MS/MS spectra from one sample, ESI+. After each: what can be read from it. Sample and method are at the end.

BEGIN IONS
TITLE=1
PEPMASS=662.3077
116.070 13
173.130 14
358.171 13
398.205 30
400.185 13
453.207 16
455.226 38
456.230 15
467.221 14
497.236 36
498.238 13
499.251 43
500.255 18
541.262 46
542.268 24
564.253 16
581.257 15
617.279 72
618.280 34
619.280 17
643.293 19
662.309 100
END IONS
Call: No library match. Ranked ion formulas (unconfirmed): C41H44NO7+, score 0.28. Fragments with one fitting formula: 116.070 C5H10NO2+. RT = 203 s

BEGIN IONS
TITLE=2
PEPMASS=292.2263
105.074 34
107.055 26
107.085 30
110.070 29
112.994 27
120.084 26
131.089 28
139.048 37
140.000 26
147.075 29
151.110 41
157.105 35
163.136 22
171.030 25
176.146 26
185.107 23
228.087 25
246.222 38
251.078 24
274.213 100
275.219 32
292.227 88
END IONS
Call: Likely formula C18H29NO2 ([M+H]+, ion C18H30NO2+). Much of the strong signal is not assigned to this ion. RT = 259 s

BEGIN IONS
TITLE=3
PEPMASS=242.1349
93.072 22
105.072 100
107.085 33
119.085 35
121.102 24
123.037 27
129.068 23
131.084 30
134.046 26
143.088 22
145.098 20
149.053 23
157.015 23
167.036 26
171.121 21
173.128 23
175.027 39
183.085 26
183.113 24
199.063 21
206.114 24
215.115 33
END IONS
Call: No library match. No confident formula. Losses from the precursor: 2 H2O to 206.114. RT = 318 s

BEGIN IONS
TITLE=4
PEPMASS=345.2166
146.060 41 C9H8NO+
147.056 18 C8H7N2O+
158.059 8 C10H8NO+
160.062 8
161.071 17 C9H9N2O+
162.056 10 C9H8NO2+
170.060 11 C11H8NO+
184.075 26 C12H10NO+
185.073 15
187.084 16
200.093 8
201.065 12 C11H9N2O2+
205.059 9 C10H9N2O3+
206.067 23 C10H10N2O3+•
207.075 9 C10H11N2O3+
216.065 17 C12H10NO3+
219.076 20 C11H11N2O3+
256.261 9
284.200 38 C19H26NO+ (CH3NO2 lost)
285.196 100 C18H25N2O+ (C2H4O2 lost)
286.199 17
345.216 31 C20H29N2O3+ (precursor)
END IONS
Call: Likely formula C20H28N2O3 ([M+H]+, ion C20H29N2O3+). Estimated probability 0.83. RT = 324 s

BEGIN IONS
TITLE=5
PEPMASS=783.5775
337.252 8 C24H33O+
339.267 9 C24H35O+
355.263 26 C24H35O2+
356.266 7
357.279 100 C24H37O2+
358.282 22
373.273 13 C24H37O3+
END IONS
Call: [M+H]+ of C48H78O8; a weak lead is CC(CCC(=O)O)C1CCC2C3C(O)CC4CC(OC(=O)CCC(C)C5CCC6C7C(O)CC8CC(O)CCC8(C)C7CC(O)C56C)CCC4(C)C3CCC12C or something close to it. Estimated probability 0.52. RT = 366 s.
Possible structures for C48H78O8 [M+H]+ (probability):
- CC(CCC(=O)O)C1CCC2C3C(O)CC4CC(OC(=O)CCC(C)C5CCC6C7C(O)CC8CC(O)CCC8(C)C7CC(O)C56C)CCC4(C)C3CCC12C, p=38%
- CC(CCC(=O)OC1CCC2(C)C(C1)CC(O)C1C2CC(O)C2(C)C(C(C)CCC(=O)O)CCC12)C1CCC2C3CCC4CC(O)CCC4(C)C3CC(O)C12C, p=10%
- CC(CCC(=O)OC1CCC2(C)C(C1)CC(O)C1C2CC(O)C2(C)C(C(C)CCC(=O)O)CCC12)C1CCC2C3C(O)CC4CC(O)CCC4(C)C3CCC12C, p=7%
- other, p=45%

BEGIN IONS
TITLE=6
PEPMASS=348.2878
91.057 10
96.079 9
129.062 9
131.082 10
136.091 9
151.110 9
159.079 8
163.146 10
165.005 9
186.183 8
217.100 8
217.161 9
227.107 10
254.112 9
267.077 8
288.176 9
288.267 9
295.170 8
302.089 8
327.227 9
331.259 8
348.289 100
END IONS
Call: The ion is C20H39NNaO2+. Another ion of the same compound would help confirm this. RT = 460 s

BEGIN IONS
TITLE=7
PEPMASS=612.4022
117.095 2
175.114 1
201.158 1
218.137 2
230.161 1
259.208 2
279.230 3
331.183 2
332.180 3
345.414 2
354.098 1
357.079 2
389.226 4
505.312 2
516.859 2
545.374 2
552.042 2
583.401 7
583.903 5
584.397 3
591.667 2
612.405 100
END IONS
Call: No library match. No confident formula. RT = 481 s

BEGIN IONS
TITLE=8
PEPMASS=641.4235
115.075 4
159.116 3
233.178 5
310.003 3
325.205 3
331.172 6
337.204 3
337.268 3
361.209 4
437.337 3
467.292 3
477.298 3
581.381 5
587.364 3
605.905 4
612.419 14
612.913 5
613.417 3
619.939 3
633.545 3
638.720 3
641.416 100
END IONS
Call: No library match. No confident formula. Fragments with one fitting formula: 159.116 C12H15+. RT = 491 s

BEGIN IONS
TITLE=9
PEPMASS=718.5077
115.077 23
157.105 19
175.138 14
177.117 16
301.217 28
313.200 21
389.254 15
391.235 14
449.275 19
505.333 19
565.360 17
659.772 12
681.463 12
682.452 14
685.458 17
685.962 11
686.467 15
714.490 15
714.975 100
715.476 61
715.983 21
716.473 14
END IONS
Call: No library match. No confident formula. RT = 502 s

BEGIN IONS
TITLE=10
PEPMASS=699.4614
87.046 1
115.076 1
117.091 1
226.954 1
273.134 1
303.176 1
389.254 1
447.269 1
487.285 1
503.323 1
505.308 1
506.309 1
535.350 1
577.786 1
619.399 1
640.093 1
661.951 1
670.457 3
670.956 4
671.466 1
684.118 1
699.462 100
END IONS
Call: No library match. No confident formula. Losses from the precursor: CO to 671.466. Fragments with one fitting formula: 117.091 C6H13O2+, 115.076 C6H11O2+. RT = 516 s

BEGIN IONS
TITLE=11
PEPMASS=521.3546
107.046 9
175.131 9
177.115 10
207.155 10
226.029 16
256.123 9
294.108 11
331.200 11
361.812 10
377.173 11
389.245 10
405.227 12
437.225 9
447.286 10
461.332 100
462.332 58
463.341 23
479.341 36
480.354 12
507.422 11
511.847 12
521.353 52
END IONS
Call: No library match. No confident formula. Losses from the precursor: C2H2O to 479.341, C2H4O2 to 461.332. RT = 541 s

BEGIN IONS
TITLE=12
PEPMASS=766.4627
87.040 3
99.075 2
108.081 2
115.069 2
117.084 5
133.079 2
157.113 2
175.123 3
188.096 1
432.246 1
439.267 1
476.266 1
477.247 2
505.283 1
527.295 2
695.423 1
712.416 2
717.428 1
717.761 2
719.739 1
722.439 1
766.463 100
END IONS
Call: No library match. No confident formula. Fragments with one fitting formula: 108.081 C7H10N+. RT = 569 s

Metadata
Source: Mus musculus
Acquired on: maXis
Treatment: drinking water only (control)
Method: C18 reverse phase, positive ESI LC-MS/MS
Treatment stage: Post-treatment
Material: feces
Time: day after treatment: d18
